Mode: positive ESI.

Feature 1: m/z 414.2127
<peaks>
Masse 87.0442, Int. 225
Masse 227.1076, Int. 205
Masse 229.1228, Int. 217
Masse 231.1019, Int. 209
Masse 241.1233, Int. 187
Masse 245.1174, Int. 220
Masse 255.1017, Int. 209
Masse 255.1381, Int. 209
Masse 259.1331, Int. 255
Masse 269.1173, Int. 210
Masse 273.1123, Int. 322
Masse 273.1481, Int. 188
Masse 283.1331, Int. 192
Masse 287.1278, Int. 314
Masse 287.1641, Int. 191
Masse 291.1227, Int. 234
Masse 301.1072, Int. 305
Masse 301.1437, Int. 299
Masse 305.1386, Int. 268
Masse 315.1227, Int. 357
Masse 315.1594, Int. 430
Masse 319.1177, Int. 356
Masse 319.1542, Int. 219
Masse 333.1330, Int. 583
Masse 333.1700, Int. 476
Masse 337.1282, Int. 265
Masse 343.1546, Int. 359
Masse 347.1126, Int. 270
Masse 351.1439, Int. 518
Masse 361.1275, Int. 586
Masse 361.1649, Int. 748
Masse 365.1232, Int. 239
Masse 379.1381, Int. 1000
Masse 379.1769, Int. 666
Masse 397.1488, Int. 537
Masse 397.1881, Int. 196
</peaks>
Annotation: Ion C20H32NO8+, likely [M+NH4]+ of C20H28O8; structure open. Estimated probability 0.98. RT = 5.2 min.
Fragment ions: 87.0442 C4H7O2+; 227.1076 C15H15O2+; 255.1381 C17H19O2+; 269.1173 C17H17O3+; 273.1481 C17H21O3+; 283.1331 C18H19O3+; 287.1278 C17H19O4+; 287.1641 C18H23O3+; 301.1072 C17H17O5+; 301.1437 C18H21O4+; 305.1386 C17H21O5+; 315.1227 C18H19O5+ (C2H13NO3 lost); 315.1594 C19H23O4+ (CH9NO4 lost); 319.1177 C17H19O6+ (C3H13NO2 lost); 319.1542 C18H23O5+ (C2H9NO3 lost); 333.1330 C18H21O6+ (C2H11NO2 lost); 333.1700 C19H25O5+ (CH7NO3 lost); 337.1282 C17H21O7+ (C3H11NO lost); 343.1546 C20H23O5+ (H9NO3 lost); 351.1439 C18H23O7+ (C2H9NO lost); 361.1649 C20H25O6+ (2 H2O + NH3 lost)

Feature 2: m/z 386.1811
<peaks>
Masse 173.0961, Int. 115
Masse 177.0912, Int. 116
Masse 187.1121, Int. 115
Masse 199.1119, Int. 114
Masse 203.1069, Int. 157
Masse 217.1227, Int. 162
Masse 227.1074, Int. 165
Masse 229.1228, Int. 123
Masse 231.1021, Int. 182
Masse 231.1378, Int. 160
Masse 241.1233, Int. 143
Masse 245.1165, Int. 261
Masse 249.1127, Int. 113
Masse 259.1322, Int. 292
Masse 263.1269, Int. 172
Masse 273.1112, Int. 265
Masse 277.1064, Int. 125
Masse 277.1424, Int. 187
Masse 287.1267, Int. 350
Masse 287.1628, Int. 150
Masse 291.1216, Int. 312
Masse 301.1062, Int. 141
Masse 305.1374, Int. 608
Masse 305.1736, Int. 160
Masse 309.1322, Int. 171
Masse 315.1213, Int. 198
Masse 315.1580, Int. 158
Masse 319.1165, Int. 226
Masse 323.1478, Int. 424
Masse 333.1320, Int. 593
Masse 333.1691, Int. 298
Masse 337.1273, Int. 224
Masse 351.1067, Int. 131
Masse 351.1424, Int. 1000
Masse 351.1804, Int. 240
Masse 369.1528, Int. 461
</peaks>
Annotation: Ion C18H28NO8+, likely [M+NH4]+ of C18H24O8; structure open. RT = 5.2 min

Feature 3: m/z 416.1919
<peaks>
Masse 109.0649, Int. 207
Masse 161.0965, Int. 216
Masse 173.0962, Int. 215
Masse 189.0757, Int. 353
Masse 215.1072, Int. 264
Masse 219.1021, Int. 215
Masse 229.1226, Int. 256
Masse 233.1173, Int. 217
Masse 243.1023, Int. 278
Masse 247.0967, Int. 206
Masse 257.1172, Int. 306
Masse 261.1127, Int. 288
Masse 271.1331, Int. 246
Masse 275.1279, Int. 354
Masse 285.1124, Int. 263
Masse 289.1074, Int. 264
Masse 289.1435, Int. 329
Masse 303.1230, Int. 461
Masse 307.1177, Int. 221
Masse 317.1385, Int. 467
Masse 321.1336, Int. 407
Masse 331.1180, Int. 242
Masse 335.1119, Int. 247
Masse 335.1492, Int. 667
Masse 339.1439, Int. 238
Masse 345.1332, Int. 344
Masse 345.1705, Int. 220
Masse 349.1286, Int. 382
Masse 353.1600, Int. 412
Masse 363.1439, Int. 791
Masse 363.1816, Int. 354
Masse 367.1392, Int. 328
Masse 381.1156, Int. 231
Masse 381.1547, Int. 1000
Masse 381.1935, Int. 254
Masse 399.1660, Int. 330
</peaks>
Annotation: Ion C19H30NO9+, likely [M+NH4]+ of C19H26O9; structure open. Estimated probability 0.90. RT = 5.2 min.
Fragment ions: 109.0649 C7H9O+; 161.0965 C11H13O+; 173.0962 C12H13O+; 189.0757 C8H13O5+; 215.1072 C14H15O2+; 219.1021 C13H15O3+; 233.1173 C14H17O3+; 257.1172 C16H17O3+; 271.1331 C17H19O3+; 275.1279 C16H19O4+; 285.1124 C17H17O4+; 289.1074 C16H17O5+; 289.1435 C17H21O4+; 303.1230 C17H19O5+; 307.1177 C16H19O6+; 317.1385 C18H21O5+ (CH9NO4 lost); 321.1336 C17H21O6+ (C2H9NO3 lost); 331.1180 C18H19O6+ (CH11NO3 lost); 335.1119 C17H19O7+ (C2H11NO2 lost); 335.1492 C18H23O6+ (CH7NO3 lost); 339.1439 C17H23O7+ (C2H7NO2 lost); 345.1332 C19H21O6+ (H9NO3 lost); 349.1286 C18H21O7+ (CH9NO2 lost); 353.1600 C18H25O7+ (CH5NO2 lost); 363.1439 C19H23O7+ (2 H2O + NH3 lost); 367.1392 C18H23O8+ (CH7NO lost); 381.1547 C19H25O8+ (H2O + NH3 lost); 399.1660 C19H27O9+ (NH3 lost)

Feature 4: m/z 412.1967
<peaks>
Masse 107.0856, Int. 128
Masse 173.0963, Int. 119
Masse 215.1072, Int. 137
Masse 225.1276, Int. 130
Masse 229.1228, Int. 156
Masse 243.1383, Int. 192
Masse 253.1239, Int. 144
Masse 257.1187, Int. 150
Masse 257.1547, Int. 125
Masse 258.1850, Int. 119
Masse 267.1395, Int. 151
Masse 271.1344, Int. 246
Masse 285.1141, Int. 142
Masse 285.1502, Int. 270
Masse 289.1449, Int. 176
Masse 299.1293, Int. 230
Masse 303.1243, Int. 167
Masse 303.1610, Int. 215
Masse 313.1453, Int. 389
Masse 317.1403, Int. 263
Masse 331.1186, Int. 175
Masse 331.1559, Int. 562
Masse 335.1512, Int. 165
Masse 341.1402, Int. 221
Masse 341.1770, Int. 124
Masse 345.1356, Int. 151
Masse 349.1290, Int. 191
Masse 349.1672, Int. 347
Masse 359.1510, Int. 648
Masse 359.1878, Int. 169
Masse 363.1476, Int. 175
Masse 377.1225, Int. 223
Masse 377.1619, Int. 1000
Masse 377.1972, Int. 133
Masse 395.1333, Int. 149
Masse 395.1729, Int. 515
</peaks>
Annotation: Ion C20H30NO8+, likely [M+NH4]+ of C20H26O8; structure open. RT = 5.4 min

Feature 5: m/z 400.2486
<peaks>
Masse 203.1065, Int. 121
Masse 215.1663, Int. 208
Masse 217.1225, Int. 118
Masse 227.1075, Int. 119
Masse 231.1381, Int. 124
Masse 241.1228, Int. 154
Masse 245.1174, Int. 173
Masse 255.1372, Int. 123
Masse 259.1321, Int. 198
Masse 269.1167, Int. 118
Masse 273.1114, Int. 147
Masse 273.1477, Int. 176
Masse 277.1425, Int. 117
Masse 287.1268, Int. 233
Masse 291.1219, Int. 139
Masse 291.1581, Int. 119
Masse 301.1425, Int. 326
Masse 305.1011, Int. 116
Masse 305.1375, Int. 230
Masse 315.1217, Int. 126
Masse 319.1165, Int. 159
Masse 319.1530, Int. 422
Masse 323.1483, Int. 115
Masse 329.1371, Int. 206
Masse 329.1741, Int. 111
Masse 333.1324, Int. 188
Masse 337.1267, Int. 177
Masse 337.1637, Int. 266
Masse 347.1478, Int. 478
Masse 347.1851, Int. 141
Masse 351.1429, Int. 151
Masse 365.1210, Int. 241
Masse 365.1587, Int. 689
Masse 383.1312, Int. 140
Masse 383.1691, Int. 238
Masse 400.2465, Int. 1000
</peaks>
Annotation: Ion formula probably C24H34NO4+. A better scan would help confirm this. RT = 5.4 min

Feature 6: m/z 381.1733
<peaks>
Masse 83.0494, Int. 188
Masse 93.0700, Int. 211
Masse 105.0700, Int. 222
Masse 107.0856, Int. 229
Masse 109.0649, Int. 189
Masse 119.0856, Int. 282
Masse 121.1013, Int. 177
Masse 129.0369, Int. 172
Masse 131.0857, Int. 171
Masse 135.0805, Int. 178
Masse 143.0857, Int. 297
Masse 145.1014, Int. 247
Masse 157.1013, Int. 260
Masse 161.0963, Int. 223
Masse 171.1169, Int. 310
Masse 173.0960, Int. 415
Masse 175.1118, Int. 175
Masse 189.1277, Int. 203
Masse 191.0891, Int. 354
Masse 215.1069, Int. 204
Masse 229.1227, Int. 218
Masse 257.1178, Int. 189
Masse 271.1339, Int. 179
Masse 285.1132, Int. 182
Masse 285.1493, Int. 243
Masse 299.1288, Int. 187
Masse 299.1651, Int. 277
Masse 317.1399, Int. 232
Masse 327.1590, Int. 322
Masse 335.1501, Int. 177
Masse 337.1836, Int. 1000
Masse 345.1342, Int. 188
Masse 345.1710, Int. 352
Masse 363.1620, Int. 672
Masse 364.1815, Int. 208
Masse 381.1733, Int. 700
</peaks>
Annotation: Neutral losses: H2O to 363.1620, CO2 to 337.1836. Ranked ion formulas (unconfirmed): C20H29O5S+ 0.93. Under C20H29O5S+: assigned ions: 363.1620 C20H27O4S+, 345.1710 C20H25O5+, 337.1836 C19H29O3S+, 327.1590 C20H23O4+, 299.1651 C19H23O3+, 299.1288 C18H19O4+, 285.1493 C18H21O3+, 285.1132 C17H17O4+, 271.1339 C17H19O3+, 257.1178 C16H17O3+, 229.1227 C15H17O2+, 215.1069 C14H15O2+, 191.0891 C12H15S+, 189.1277 C13H17O+, 175.1118 C12H15O+, 173.0960 C12H13O+, 171.1169 C13H15+, 161.0963 C11H13O+, 157.1013 C12H13+, 145.1014 C11H13+, 143.0857 C11H11+, 135.0805 C9H11O+, 131.0857 C10H11+, 129.0369 C6H9OS+, 121.1013 C9H13+, 119.0856 C9H11+, 109.0649 C7H9O+, 107.0856 C8H11+, 105.0700 C8H9+, 93.0700 C7H9+, 83.0494 C5H7O+. RT = 5.4 min

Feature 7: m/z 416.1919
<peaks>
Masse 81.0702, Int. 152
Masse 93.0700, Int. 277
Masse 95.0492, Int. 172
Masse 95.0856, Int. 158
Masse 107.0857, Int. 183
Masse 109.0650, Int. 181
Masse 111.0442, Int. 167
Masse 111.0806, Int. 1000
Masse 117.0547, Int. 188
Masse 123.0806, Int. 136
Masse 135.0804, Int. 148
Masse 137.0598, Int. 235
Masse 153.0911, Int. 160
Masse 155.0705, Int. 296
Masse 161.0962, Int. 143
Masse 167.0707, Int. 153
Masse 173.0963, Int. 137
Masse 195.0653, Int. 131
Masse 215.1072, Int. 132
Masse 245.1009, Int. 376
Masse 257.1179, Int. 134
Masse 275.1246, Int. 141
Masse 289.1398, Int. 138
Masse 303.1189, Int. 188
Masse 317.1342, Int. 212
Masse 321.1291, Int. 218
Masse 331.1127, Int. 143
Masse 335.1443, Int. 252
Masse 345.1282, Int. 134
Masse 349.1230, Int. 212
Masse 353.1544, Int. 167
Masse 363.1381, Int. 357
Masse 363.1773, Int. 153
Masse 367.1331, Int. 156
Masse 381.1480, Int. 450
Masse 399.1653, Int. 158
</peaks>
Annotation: Ion C19H30NO9+, likely [M+NH4]+ of C19H26O9; structure open. A better scan would help confirm this. Estimated probability 0.92. RT = 5.5 min.
Fragment ions: 81.0702 C6H9+; 93.0700 C7H9+; 95.0492 C6H7O+; 95.0856 C7H11+; 107.0857 C8H11+; 109.0650 C7H9O+; 111.0442 C6H7O2+; 111.0806 C7H11O+; 117.0547 C5H9O3+; 123.0806 C8H11O+; 135.0804 C9H11O+; 137.0598 C8H9O2+; 153.0911 C9H13O2+; 155.0705 C8H11O3+; 161.0962 C11H13O+; 167.0707 C9H11O3+; 173.0963 C12H13O+; 195.0653 C10H11O4+; 215.1072 C14H15O2+; 257.1179 C16H17O3+; 399.1653 C19H27O9+ (NH3 lost)

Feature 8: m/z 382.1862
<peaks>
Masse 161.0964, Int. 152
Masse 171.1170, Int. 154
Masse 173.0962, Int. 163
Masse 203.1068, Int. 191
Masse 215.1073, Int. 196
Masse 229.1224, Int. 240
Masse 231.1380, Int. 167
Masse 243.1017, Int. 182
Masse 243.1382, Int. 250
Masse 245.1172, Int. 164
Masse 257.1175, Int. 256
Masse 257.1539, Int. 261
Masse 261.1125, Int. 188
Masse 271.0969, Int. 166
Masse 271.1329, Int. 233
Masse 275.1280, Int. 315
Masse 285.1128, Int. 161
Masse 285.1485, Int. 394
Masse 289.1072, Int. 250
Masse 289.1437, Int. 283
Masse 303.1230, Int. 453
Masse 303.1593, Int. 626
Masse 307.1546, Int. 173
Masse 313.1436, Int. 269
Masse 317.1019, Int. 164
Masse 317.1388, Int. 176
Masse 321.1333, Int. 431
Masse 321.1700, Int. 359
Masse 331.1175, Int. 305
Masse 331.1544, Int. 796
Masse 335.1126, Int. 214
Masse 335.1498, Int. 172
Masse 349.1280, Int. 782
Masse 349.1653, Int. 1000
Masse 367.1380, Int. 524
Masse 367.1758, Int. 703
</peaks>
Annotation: Ion formula probably C19H28NO7+. Estimated probability 0.85. RT = 5.5 min.
Fragment ions: 161.0964 C11H13O+; 171.1170 C13H15+; 173.0962 C12H13O+; 203.1068 C13H15O2+; 215.1073 C14H15O2+; 229.1224 C15H17O2+; 231.1380 C15H19O2+; 243.1382 C16H19O2+; 245.1172 C15H17O3+; 257.1175 C16H17O3+; 257.1539 C17H21O2+; 261.1125 C15H17O4+; 271.0969 C16H15O4+; 271.1329 C17H19O3+; 275.1280 C16H19O4+; 285.1128 C17H17O4+ (C2H11NO3 lost); 285.1485 C18H21O3+ (CH7NO4 lost); 289.1072 C16H17O5+ (C3H11NO2 lost); 289.1437 C17H21O4+ (C2H7NO3 lost); 303.1230 C17H19O5+ (C2H9NO2 lost); 303.1593 C18H23O4+ (CH5NO3 lost); 307.1546 C17H23O5+ (C2H5NO2 lost); 317.1388 C18H21O5+ (CH7NO2 lost); 321.1333 C17H21O6+ (C2H7NO lost); 321.1700 C18H25O5+ (CH3NO2 lost); 335.1498 C18H23O6+ (CH5NO lost)

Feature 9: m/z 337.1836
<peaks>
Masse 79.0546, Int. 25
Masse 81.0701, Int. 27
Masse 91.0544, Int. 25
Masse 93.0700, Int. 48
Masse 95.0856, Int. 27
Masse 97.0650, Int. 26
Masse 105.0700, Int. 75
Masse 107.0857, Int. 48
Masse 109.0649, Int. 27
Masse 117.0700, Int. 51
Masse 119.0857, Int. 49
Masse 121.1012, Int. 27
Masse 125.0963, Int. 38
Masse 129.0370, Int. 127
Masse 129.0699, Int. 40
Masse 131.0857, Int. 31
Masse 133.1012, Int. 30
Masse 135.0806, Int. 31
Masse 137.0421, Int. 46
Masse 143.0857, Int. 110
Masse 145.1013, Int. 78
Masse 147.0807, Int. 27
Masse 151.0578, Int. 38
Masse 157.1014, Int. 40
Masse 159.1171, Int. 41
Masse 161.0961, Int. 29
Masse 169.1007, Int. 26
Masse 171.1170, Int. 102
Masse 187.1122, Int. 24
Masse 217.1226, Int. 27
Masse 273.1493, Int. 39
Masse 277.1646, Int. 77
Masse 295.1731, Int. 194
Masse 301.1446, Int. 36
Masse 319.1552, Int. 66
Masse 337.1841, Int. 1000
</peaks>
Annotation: Neutral losses: C2H2O to 295.1731. Ranked ion formulas (unconfirmed): C19H29O3S+ 0.61. Under C19H29O3S+: fragment formulas: 295.1731 C17H27O2S+, 273.1493 C17H21O3+, 217.1226 C14H17O2+, 187.1122 C13H15O+, 171.1170 C13H15+, 169.1007 C13H13+, 161.0961 C11H13O+, 159.1171 C12H15+, 157.1014 C12H13+, 151.0578 C9H11S+, 147.0807 C10H11O+, 145.1013 C11H13+, 143.0857 C11H11+, 137.0421 C8H9S+, 135.0806 C9H11O+, 133.1012 C10H13+, 131.0857 C10H11+, 129.0699 C10H9+, 129.0370 C6H9OS+, 125.0963 C8H13O+, 121.1012 C9H13+, 119.0857 C9H11+, 117.0700 C9H9+, 109.0649 C7H9O+, 107.0857 C8H11+, 105.0700 C8H9+, 97.0650 C6H9O+, 95.0856 C7H11+, 93.0700 C7H9+, 91.0544 C7H7+, 81.0701 C6H9+, 79.0546 C6H7+. RT = 5.5 min

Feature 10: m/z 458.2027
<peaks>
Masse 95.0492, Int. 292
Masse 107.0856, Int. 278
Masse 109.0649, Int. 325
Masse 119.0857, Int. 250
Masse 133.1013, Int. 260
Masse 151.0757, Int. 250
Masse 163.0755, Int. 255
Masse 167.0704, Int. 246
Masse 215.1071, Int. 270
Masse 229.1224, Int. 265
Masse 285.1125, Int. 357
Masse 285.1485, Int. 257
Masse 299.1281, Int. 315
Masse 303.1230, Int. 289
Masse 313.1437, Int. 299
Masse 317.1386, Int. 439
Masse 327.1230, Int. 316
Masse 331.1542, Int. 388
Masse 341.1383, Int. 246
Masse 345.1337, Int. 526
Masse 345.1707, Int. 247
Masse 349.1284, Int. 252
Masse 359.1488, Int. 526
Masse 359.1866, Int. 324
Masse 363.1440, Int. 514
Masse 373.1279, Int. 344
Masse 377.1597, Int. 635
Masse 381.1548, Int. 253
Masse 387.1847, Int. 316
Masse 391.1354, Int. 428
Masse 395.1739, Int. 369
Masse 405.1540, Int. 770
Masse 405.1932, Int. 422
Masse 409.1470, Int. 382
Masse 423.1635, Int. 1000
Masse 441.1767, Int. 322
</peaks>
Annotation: Ion C21H32NO10+, likely [M+NH4]+ of C21H28O10; structure open. Estimated probability 0.96. RT = 5.6 min.
Fragment ions: 95.0492 C6H7O+; 107.0856 C8H11+; 109.0649 C7H9O+; 119.0857 C9H11+; 133.1013 C10H13+; 151.0757 C9H11O2+; 163.0755 C10H11O2+; 167.0704 C9H11O3+; 215.1071 C14H15O2+; 229.1224 C15H17O2+; 285.1485 C18H21O3+; 299.1281 C18H19O4+; 313.1437 C19H21O4+; 317.1386 C18H21O5+; 327.1230 C19H19O5+; 331.1542 C19H23O5+; 341.1383 C20H21O5+; 345.1337 C19H21O6+; 345.1707 C20H25O5+; 349.1284 C18H21O7+; 359.1488 C20H23O6+ (CH9NO4 lost); 363.1440 C19H23O7+ (C2H9NO3 lost); 373.1279 C20H21O7+ (CH11NO3 lost); 377.1597 C20H25O7+ (CH7NO3 lost); 381.1548 C19H25O8+ (C2H7NO2 lost); 405.1540 C21H25O8+ (2 H2O + NH3 lost); 441.1767 C21H29O10+ (NH3 lost)

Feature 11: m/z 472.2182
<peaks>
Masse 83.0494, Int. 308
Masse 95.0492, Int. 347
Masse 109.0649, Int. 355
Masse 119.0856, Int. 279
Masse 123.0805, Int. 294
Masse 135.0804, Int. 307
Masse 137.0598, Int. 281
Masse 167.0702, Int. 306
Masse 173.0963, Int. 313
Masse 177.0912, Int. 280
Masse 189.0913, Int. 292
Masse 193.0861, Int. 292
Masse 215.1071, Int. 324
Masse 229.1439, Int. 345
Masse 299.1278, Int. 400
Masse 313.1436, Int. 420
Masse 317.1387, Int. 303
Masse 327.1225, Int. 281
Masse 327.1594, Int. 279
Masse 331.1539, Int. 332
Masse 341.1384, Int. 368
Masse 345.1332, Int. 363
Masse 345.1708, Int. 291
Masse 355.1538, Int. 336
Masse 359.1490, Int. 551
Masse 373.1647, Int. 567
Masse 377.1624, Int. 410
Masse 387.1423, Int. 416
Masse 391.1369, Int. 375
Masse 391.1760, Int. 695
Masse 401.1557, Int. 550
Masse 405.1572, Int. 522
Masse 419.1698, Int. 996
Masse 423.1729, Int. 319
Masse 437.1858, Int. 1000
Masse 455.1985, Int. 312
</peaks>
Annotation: Ion C22H34NO10+, likely [M+NH4]+ of C22H30O10; structure open. Estimated probability 0.95. RT = 5.6 min.
Fragment ions: 83.0494 C5H7O+; 95.0492 C6H7O+; 109.0649 C7H9O+; 119.0856 C9H11+; 123.0805 C8H11O+; 135.0804 C9H11O+; 137.0598 C8H9O2+; 167.0702 C9H11O3+; 173.0963 C12H13O+; 177.0912 C11H13O2+; 189.0913 C12H13O2+; 193.0861 C11H13O3+; 215.1071 C14H15O2+; 229.1439 C12H21O4+; 313.1436 C19H21O4+; 327.1225 C19H19O5+; 327.1594 C20H23O4+; 331.1539 C19H23O5+; 341.1384 C20H21O5+; 345.1332 C19H21O6+; 345.1708 C20H25O5+; 355.1538 C21H23O5+; 359.1490 C20H23O6+; 373.1647 C21H25O6+ (CH9NO4 lost); 391.1760 C21H27O7+ (CH7NO3 lost); 419.1698 C22H27O8+ (2 H2O + NH3 lost)

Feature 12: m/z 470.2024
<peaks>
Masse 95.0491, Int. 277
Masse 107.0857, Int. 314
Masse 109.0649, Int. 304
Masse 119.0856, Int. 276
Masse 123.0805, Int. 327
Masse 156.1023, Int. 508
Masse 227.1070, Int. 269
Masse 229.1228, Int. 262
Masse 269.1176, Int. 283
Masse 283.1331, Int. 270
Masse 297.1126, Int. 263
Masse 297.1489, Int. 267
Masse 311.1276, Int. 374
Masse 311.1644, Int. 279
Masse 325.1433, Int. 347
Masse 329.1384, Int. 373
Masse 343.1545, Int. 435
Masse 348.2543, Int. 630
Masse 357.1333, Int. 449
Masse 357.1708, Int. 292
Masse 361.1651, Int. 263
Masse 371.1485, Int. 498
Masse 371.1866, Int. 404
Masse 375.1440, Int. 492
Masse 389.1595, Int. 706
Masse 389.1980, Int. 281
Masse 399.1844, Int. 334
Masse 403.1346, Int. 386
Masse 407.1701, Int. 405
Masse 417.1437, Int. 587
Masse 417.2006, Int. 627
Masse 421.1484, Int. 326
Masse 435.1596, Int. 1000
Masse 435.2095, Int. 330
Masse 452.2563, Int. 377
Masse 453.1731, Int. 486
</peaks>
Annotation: Composition C22H32NO10+; not identified further. Estimated probability 1.00. RT = 5.7 min.
Fragment ions: 95.0491 C6H7O+; 107.0857 C8H11+; 109.0649 C7H9O+; 119.0856 C9H11+; 123.0805 C8H11O+; 156.1023 C8H14NO2+; 227.1070 C15H15O2+; 229.1228 C15H17O2+; 297.1489 C19H21O3+; 311.1276 C19H19O4+; 311.1644 C20H23O3+; 325.1433 C20H21O4+; 329.1384 C19H21O5+; 343.1545 C20H23O5+; 357.1333 C20H21O6+; 357.1708 C21H25O5+; 361.1651 C20H25O6+; 371.1485 C21H23O6+ (CH9NO4 lost); 375.1440 C20H23O7+ (C2H9NO3 lost); 389.1595 C21H25O7+ (CH7NO3 lost); 407.1701 C21H27O8+ (CH5NO2 lost); 417.2006 C19H31NO9+•

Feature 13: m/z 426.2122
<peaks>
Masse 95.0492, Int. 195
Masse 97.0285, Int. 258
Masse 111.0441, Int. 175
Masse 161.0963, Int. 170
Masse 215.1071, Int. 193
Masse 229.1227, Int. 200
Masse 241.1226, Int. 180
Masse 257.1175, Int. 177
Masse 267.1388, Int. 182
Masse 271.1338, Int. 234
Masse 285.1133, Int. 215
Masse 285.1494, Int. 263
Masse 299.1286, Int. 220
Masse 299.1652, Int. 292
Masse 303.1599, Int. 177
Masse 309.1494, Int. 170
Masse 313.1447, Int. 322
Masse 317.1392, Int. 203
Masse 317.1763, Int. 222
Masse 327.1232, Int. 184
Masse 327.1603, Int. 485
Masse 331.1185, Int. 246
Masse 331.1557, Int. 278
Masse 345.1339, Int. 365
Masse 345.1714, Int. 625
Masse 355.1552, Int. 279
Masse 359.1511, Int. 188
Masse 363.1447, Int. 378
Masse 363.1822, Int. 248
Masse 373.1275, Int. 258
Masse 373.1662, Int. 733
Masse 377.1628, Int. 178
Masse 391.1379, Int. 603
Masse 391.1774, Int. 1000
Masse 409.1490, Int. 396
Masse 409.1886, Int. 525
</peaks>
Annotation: Ion C21H32NO8+, likely [M+NH4]+ of C21H28O8; structure open. RT = 5.7 min

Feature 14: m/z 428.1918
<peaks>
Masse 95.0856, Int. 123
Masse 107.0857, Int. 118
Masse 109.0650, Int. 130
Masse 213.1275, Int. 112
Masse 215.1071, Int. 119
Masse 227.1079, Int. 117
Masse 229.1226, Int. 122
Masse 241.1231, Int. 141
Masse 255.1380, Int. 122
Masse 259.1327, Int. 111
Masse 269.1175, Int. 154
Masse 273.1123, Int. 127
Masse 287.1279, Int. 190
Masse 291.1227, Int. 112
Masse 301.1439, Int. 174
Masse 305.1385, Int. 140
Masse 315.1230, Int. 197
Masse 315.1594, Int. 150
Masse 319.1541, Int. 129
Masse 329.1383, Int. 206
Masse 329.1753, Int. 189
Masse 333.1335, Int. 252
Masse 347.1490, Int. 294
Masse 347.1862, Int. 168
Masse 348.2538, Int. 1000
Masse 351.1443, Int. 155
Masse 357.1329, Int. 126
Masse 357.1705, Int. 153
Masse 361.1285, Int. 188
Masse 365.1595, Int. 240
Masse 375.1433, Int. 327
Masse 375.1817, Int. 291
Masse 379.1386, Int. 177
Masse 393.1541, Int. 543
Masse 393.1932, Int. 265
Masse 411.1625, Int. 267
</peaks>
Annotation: Ion C20H30NO9+, likely [M+NH4]+ of C20H26O9; structure open. Estimated probability 0.94. RT = 5.8 min.
Fragment ions: 95.0856 C7H11+; 107.0857 C8H11+; 109.0650 C7H9O+; 213.1275 C15H17O+; 215.1071 C14H15O2+; 227.1079 C15H15O2+; 229.1226 C15H17O2+; 255.1380 C17H19O2+; 259.1327 C16H19O3+; 269.1175 C17H17O3+; 287.1279 C17H19O4+; 291.1227 C16H19O5+; 301.1439 C18H21O4+; 305.1385 C17H21O5+; 315.1230 C18H19O5+; 315.1594 C19H23O4+; 319.1541 C18H23O5+; 329.1383 C19H21O5+ (CH9NO4 lost); 333.1335 C18H21O6+ (C2H9NO3 lost); 347.1490 C19H23O6+ (CH7NO3 lost); 351.1443 C18H23O7+ (C2H7NO2 lost); 357.1329 C20H21O6+ (H9NO3 lost); 361.1285 C19H21O7+ (CH9NO2 lost); 365.1595 C19H25O7+ (CH5NO2 lost); 375.1433 C20H23O7+ (2 H2O + NH3 lost); 379.1386 C19H23O8+ (CH7NO lost); 393.1541 C20H25O8+ (H2O + NH3 lost)

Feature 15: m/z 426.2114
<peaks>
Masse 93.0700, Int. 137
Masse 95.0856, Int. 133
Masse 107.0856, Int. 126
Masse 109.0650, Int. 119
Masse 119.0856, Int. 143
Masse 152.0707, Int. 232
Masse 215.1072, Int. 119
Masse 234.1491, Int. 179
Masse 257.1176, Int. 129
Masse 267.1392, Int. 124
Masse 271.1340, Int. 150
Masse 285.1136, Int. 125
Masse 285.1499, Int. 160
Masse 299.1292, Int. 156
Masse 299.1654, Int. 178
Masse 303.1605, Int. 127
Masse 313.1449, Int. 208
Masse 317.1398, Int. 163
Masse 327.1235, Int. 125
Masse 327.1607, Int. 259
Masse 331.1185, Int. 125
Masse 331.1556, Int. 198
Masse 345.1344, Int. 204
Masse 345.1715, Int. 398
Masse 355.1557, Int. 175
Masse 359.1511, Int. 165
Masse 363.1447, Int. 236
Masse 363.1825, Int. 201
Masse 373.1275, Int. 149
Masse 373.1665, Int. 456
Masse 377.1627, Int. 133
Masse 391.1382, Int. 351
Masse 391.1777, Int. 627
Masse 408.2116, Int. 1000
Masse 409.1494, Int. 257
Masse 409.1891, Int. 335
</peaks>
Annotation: Composition C21H32NO8+; not identified further. RT = 5.8 min

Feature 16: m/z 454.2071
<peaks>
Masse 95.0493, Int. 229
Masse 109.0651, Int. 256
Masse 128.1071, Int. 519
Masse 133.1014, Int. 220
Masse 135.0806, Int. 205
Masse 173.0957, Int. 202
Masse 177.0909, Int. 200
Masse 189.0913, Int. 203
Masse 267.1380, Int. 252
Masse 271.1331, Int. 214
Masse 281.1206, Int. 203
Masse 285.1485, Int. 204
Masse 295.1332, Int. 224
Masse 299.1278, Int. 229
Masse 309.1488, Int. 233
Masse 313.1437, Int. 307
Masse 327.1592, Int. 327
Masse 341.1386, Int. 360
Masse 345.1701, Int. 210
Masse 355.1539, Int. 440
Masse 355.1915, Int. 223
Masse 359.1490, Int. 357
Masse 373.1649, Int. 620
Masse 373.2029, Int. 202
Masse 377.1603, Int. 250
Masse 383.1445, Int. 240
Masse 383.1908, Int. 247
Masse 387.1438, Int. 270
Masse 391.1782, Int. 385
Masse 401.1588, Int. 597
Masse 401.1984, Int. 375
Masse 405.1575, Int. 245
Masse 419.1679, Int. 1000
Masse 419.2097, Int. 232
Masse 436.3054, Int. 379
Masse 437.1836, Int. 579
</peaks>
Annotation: Composition C22H32NO9+; not identified further. Estimated probability 1.00. RT = 5.8 min.
Fragment ions: 95.0493 C6H7O+; 109.0651 C7H9O+; 133.1014 C10H13+; 135.0806 C9H11O+; 173.0957 C12H13O+; 177.0909 C11H13O2+; 189.0913 C12H13O2+; 271.1331 C17H19O3+; 285.1485 C18H21O3+; 295.1332 C19H19O3+; 309.1488 C20H21O3+; 313.1437 C19H21O4+; 327.1592 C20H23O4+; 341.1386 C20H21O5+; 345.1701 C20H25O5+; 355.1539 C21H23O5+ (CH9NO4 lost); 359.1490 C20H23O6+ (C2H9NO3 lost); 373.1649 C21H25O6+ (CH7NO3 lost); 377.1603 C20H25O7+ (C2H7NO2 lost); 387.1438 C21H23O7+ (CH9NO2 lost); 401.1588 C22H25O7+ (2 H2O + NH3 lost)

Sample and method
Source given for the study: Ocean Environmental Samples
Instrument: Q Exactive
Study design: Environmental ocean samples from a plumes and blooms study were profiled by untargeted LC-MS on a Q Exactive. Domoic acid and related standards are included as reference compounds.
Method: Q Exactive LC-MS
Project: 220420 PlumesBlooms EnvMetabOrbi
